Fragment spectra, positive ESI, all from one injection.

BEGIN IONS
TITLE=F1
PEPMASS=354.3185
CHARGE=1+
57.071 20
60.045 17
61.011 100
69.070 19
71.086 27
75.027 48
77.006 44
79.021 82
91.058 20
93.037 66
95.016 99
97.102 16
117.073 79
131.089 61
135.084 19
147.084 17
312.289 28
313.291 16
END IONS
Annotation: Fragments with one fitting formula: 97.102 C7H13+, 71.086 C5H11+, 69.070 C5H9+, 60.045 C2H6NO+. Observed at 12.9 min.

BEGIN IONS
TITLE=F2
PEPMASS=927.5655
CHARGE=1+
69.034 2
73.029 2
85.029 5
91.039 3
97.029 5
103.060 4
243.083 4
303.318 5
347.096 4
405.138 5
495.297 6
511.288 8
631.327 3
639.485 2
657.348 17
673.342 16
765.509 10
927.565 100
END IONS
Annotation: Fragments with one fitting formula: 97.029 C5H5O2+, 91.039 C3H7O3+, 85.029 C4H5O2+. Observed at 12.9 min.

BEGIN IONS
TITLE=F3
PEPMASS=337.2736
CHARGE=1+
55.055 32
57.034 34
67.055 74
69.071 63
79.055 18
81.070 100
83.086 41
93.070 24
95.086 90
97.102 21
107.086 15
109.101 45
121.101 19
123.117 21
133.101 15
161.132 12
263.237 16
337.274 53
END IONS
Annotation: Likely the lipid MG 18:2 (C21H38O4, [M+H-H2O]+). (p = 0.70). Observed at 12.9 min.
Fragment ions: 337.274 = C21H37O3+ (precursor) | 161.132 = C12H17+ | 133.101 = C10H13+ | 123.117 = C9H15+ | 121.101 = C9H13+ | 109.101 = C8H13+ | 107.086 = C8H11+ | 97.102 = C7H13+ | 95.086 = C7H11+ | 93.070 = C7H9+ | 83.086 = C6H11+ | 81.070 = C6H9+ | 79.055 = C6H7+ | 69.071 = C5H9+ | 67.055 = C5H7+ | 57.034 = C3H5O+ | 55.055 = C4H7+

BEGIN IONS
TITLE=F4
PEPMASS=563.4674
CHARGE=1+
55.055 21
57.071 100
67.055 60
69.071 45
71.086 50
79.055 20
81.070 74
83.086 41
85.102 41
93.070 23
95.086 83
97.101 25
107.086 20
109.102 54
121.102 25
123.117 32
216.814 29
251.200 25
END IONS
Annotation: Best ion formula, uncertain: C35H63O5+. Observed at 13.0 min.
Fragment ions: 123.117 = C9H15+ | 121.102 = C9H13+ | 109.102 = C8H13+ | 107.086 = C8H11+ | 97.101 = C7H13+ | 95.086 = C7H11+ | 93.070 = C7H9+ | 85.102 = C6H13+ | 83.086 = C6H11+ | 81.070 = C6H9+ | 79.055 = C6H7+ | 71.086 = C5H11+ | 69.071 = C5H9+ | 67.055 = C5H7+ | 57.071 = C4H9+ | 55.055 = C4H7+

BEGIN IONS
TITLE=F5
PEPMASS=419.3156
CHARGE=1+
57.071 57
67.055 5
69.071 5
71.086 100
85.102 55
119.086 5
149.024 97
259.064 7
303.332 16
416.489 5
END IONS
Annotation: Fragments with one fitting formula: 85.102 C6H13+, 71.086 C5H11+, 67.055 C5H7+. Observed at 13.0 min.

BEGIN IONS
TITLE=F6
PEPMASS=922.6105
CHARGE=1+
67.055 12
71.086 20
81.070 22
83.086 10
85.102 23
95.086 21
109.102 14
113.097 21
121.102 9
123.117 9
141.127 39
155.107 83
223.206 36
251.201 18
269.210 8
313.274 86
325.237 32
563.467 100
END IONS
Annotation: Fragments with one fitting formula: 155.107 C9H15O2+, 141.127 C9H17O+, 123.117 C9H15+, 121.102 C9H13+, 113.097 C7H13O+, 109.102 C8H13+, 95.086 C7H11+, 85.102 C6H13+, 81.070 C6H9+, 71.086 C5H11+, 67.055 C5H7+. Observed at 13.0 min.

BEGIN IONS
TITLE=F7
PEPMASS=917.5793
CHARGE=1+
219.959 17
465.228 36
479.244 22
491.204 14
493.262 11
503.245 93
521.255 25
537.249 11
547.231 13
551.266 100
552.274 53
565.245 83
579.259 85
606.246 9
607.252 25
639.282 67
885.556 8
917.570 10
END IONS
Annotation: Best ion formula, uncertain: C56H77N4O7+. (p = 0.54). Observed at 13.0 min.
Fragment ions: 885.556 = C55H73N4O6+ (CH4O lost) | 639.282 = C36H39N4O7+ | 565.245 = C33H33N4O5+ | 552.274 = C33H36N4O4+• | 551.266 = C33H35N4O4+ | 537.249 = C29H35N3O7+• | 521.255 = C31H37O7+ | 493.262 = C31H33N4O2+ | 491.204 = C36H27O2+ | 479.244 = C29H35O6+ | 465.228 = C28H33O6+
Ranked candidates for C56H76N4O7 [M+H]+: 27% C=Cc1c(C)c2cc3nc(c4c5nc(cc6[nH]c(cc1[nH]2)c(C)c6CC)C(C)=C5C(=O)OC4(OC)C(=O)OC)C(CCC(=O)OCC=C(C)CCCC(C)CCCC(C)CCCC(C)C)C3C | 4% C=Cc1c2[nH]c(c1C)C=C1N=C(C(=C(O)C(=O)OC)C3=NC(=CC4=NC(=C2)C(C)=C4CC)C(C)=C3C(=O)OC)C(CCC(=O)OCC=C(C)CCCC(C)CCCC(C)CCCC(C)C)C1C | 69% something else

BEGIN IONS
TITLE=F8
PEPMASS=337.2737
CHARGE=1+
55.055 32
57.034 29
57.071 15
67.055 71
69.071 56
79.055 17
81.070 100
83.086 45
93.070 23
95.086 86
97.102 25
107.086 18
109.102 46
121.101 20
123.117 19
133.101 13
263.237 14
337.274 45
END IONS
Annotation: Likely the lipid MG 18:2 (C21H38O4, [M+H-H2O]+). (p = 0.70). Observed at 13.0 min.
Fragment ions: 337.274 = C21H37O3+ (precursor) | 263.237 = C18H31O+ (C3H6O2 lost) | 133.101 = C10H13+ | 123.117 = C9H15+ | 121.101 = C9H13+ | 109.102 = C8H13+ | 107.086 = C8H11+ | 97.102 = C7H13+ | 95.086 = C7H11+ | 93.070 = C7H9+ | 83.086 = C6H11+ | 81.070 = C6H9+ | 79.055 = C6H7+ | 69.071 = C5H9+ | 67.055 = C5H7+ | 57.071 = C4H9+ | 57.034 = C3H5O+ | 55.055 = C4H7+

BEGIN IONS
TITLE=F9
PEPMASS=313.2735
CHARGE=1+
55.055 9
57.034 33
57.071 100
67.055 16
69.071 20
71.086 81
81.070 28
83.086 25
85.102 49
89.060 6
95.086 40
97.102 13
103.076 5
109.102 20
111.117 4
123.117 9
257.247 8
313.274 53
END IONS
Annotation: Likely the lipid MG 16:0 (C19H38O4, [M+H-H2O]+). (p = 0.84). Observed at 13.1 min.
Fragment ions: 313.274 = C19H37O3+ (precursor) | 123.117 = C9H15+ | 109.102 = C8H13+ | 103.076 = C5H11O2+ | 97.102 = C7H13+ | 95.086 = C7H11+ | 85.102 = C6H13+ | 83.086 = C6H11+ | 81.070 = C6H9+ | 71.086 = C5H11+ | 69.071 = C5H9+ | 67.055 = C5H7+ | 57.071 = C4H9+ | 57.034 = C3H5O+ | 55.055 = C4H7+

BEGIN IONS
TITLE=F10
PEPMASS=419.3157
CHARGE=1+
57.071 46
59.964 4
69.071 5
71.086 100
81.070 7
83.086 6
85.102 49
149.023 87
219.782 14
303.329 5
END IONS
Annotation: Fragments with one fitting formula: 85.102 C6H13+, 83.086 C6H11+, 81.070 C6H9+, 71.086 C5H11+, 69.071 C5H9+. Observed at 13.1 min.

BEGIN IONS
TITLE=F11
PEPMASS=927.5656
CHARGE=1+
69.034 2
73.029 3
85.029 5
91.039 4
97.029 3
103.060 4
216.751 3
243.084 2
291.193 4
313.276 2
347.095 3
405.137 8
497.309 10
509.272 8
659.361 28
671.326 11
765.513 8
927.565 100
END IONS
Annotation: Fragments with one fitting formula: 97.029 C5H5O2+, 91.039 C3H7O3+, 85.029 C4H5O2+, 73.029 C3H5O2+. Observed at 13.1 min.

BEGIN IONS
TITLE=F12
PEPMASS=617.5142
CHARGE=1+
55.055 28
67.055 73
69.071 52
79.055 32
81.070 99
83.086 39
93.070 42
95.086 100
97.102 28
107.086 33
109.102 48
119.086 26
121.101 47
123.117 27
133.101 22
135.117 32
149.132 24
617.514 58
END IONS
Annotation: Best ion formula, uncertain: C39H69O5+. Observed at 13.1 min.
Fragment ions: 617.514 = C39H69O5+ (precursor) | 149.132 = C11H17+ | 135.117 = C10H15+ | 133.101 = C10H13+ | 123.117 = C9H15+ | 121.101 = C9H13+ | 119.086 = C9H11+ | 109.102 = C8H13+ | 107.086 = C8H11+ | 97.102 = C7H13+ | 95.086 = C7H11+ | 93.070 = C7H9+ | 83.086 = C6H11+ | 81.070 = C6H9+ | 79.055 = C6H7+ | 69.071 = C5H9+ | 67.055 = C5H7+ | 55.055 = C4H7+

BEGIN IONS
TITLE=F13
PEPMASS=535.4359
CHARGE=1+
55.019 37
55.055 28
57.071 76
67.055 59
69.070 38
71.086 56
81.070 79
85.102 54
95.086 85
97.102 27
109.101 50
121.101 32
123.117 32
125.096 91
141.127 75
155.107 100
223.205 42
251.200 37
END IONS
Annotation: Best ion formula, uncertain: C33H59O5+. Observed at 13.1 min.
Fragment ions: 251.200 = C16H27O2+ | 155.107 = C9H15O2+ | 141.127 = C9H17O+ | 125.096 = C8H13O+ | 123.117 = C9H15+ | 121.101 = C9H13+ | 109.101 = C8H13+ | 97.102 = C7H13+ | 95.086 = C7H11+ | 85.102 = C6H13+ | 81.070 = C6H9+ | 71.086 = C5H11+ | 69.070 = C5H9+ | 67.055 = C5H7+ | 57.071 = C4H9+ | 55.055 = C4H7+ | 55.019 = C3H3O+

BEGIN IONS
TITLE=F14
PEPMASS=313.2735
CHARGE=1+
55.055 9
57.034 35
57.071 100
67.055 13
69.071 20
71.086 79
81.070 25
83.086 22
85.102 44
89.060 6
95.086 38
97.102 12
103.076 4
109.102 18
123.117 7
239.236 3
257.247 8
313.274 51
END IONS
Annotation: Likely the lipid MG 16:0 (C19H38O4, [M+H-H2O]+). (p = 0.84). Observed at 13.2 min.
Fragment ions: 313.274 = C19H37O3+ (precursor) | 257.247 = C16H33O2+ (C3H4O lost) | 123.117 = C9H15+ | 109.102 = C8H13+ | 103.076 = C5H11O2+ | 97.102 = C7H13+ | 95.086 = C7H11+ | 85.102 = C6H13+ | 83.086 = C6H11+ | 81.070 = C6H9+ | 71.086 = C5H11+ | 69.071 = C5H9+ | 67.055 = C5H7+ | 57.071 = C4H9+ | 57.034 = C3H5O+ | 55.055 = C4H7+

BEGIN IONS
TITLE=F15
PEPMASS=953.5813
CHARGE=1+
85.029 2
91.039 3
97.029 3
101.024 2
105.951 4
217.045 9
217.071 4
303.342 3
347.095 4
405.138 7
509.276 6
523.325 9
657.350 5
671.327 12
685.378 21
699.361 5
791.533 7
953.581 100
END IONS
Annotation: Losses from the precursor: C6H10O5 to 791.533. Fragments with one fitting formula: 101.024 C4H5O3+, 97.029 C5H5O2+, 91.039 C3H7O3+, 85.029 C4H5O2+. Observed at 13.2 min.

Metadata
Sample origin: Synechococcus elongatus PCC 6301
MS platform: Q Exactive HF
Preparation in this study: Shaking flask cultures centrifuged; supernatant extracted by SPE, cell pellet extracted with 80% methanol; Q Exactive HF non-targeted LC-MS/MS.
Material: cell pellet
Setting: shaking flask culture
Extract: 80% methanol
Project: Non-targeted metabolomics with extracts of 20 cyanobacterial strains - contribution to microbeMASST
